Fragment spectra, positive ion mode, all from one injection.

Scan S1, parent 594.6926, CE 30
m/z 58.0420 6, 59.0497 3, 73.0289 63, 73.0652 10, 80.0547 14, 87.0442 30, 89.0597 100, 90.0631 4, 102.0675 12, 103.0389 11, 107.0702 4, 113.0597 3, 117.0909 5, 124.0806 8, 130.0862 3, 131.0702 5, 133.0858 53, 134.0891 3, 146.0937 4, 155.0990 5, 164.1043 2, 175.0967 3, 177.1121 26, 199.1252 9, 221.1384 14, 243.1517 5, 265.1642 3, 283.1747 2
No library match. No formula scored well. By mass alone: 117.0909 C6H13O2+, 103.0389 C4H7O3+, 89.0597 C4H9O2+, 87.0442 C4H7O2+, 73.0652 C4H9O+, 73.0289 C3H5O2+. The spectrum may be mixed. Elutes at 10.7 min.

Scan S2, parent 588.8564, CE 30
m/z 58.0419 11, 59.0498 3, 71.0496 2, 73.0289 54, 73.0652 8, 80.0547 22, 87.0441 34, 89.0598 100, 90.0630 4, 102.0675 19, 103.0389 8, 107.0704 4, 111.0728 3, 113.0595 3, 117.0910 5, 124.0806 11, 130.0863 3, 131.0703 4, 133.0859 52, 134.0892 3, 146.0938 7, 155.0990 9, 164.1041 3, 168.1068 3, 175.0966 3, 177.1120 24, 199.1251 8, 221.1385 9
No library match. No formula scored well. By mass alone: 103.0389 C4H7O3+, 89.0598 C4H9O2+, 87.0441 C4H7O2+, 73.0652 C4H9O+, 73.0289 C3H5O2+. The spectrum may be mixed. Elutes at 10.7 min.

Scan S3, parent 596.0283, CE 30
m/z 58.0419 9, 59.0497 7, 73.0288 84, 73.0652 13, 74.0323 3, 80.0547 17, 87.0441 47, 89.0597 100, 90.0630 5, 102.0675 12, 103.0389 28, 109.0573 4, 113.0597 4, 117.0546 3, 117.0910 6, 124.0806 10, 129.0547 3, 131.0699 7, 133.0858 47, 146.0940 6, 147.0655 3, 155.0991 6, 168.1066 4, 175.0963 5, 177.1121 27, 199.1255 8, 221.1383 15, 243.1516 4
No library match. No formula scored well. By mass alone: 117.0910 C6H13O2+, 103.0389 C4H7O3+, 89.0597 C4H9O2+, 87.0441 C4H7O2+, 73.0652 C4H9O+, 73.0288 C3H5O2+, 59.0497 C3H7O+. The spectrum may be mixed. Elutes at 10.8 min.

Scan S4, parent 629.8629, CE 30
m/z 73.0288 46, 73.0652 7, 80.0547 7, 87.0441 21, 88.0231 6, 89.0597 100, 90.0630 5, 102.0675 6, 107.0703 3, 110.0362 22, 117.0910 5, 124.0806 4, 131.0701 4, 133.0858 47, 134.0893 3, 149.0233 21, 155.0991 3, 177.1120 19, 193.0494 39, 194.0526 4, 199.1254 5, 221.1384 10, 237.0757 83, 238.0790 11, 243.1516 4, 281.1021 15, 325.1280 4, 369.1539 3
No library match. No formula scored well. By mass alone: 89.0597 C4H9O2+, 87.0441 C4H7O2+, 73.0652 C4H9O+, 73.0288 C3H5O2+. The spectrum may be mixed. Elutes at 10.8 min.

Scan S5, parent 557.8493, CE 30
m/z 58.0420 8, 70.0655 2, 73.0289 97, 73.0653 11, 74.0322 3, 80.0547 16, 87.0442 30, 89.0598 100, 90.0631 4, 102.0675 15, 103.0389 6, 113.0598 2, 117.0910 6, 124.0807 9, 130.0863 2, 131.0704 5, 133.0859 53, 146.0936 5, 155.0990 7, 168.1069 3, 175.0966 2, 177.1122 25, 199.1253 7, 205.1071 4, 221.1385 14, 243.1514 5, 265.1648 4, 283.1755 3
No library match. No formula scored well. By mass alone: 131.0704 C6H11O3+, 117.0910 C6H13O2+, 103.0389 C4H7O3+, 89.0598 C4H9O2+, 87.0442 C4H7O2+, 73.0653 C4H9O+, 73.0289 C3H5O2+. The spectrum may be mixed. Elutes at 11.1 min.

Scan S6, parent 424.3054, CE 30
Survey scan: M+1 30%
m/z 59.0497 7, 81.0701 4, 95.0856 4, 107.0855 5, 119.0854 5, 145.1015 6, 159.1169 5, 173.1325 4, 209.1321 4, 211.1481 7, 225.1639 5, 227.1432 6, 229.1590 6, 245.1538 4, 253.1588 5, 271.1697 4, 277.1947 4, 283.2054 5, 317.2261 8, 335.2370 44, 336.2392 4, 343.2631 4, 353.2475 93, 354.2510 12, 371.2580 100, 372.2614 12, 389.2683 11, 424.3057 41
[M+NH4]+ of C24H38O5; probably 3-Dehydrocholic acid, CC(CCC(=O)O)C1CCC2C3C(O)CC4CC(=O)CCC4(C)C3CC(O)C12C or a near isomer. Class: Steroids and steroid derivatives. Elutes at 11.1 min.
Peak assignments: 59.0497 C3H7O+; 81.0701 C6H9+; 95.0856 C7H11+; 107.0855 C8H11+; 119.0854 C9H11+; 145.1015 C11H13+; 159.1169 C12H15+; 173.1325 C13H17+; 209.1321 C16H17+; 211.1481 C16H19+; 225.1639 C17H21+; 227.1432 C16H19O+; 229.1590 C16H21O+; 277.1947 C21H25+; 335.2370 C24H31O+ (loss of H11NO4); 343.2631 C23H35O2+ (loss of CH7NO3); 353.2475 C24H33O2+ (loss of H9NO3); 371.2580 C24H35O3+ (loss of 2 H2O + NH3); 389.2683 C24H37O4+ (loss of H2O + NH3); 424.3057 C24H42NO5+ precursor
Ranked candidates for C24H38O5 [M+NH4]+: 3-Dehydrocholic acid, CC(CCC(=O)O)C1CCC2C3C(O)CC4CC(=O)CCC4(C)C3CC(O)C12C, p=20%; something else, p=80%

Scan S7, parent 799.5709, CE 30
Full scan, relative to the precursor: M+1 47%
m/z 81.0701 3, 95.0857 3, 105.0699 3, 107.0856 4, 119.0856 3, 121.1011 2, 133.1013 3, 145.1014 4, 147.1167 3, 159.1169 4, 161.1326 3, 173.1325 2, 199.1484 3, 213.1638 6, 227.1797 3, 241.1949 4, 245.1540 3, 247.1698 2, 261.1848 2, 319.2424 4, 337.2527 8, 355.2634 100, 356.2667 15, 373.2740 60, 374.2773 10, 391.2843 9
Tentative composition C48H79O9+. This ion alone may not settle the call. Elutes at 11.1 min.
Peak assignments: 145.1014 C11H13+; 159.1169 C12H15+; 213.1638 C16H21+; 337.2527 C24H33O+; 355.2634 C24H35O2+; 373.2740 C24H37O3+; 391.2843 C24H39O4+

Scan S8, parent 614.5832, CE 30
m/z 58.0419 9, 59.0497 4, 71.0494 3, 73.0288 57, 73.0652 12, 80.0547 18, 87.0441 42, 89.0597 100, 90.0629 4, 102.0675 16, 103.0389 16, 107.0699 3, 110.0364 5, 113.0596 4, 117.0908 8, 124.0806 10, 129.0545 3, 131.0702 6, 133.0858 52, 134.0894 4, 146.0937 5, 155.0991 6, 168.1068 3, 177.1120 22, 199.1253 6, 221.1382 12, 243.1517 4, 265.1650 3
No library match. No formula scored well. By mass alone: 131.0702 C6H11O3+, 117.0908 C6H13O2+, 103.0389 C4H7O3+, 89.0597 C4H9O2+, 87.0441 C4H7O2+, 73.0652 C4H9O+, 73.0288 C3H5O2+. The spectrum may be mixed. Elutes at 11.2 min.

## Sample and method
Acquired on: Thermo Scientific Q Exactive Plus
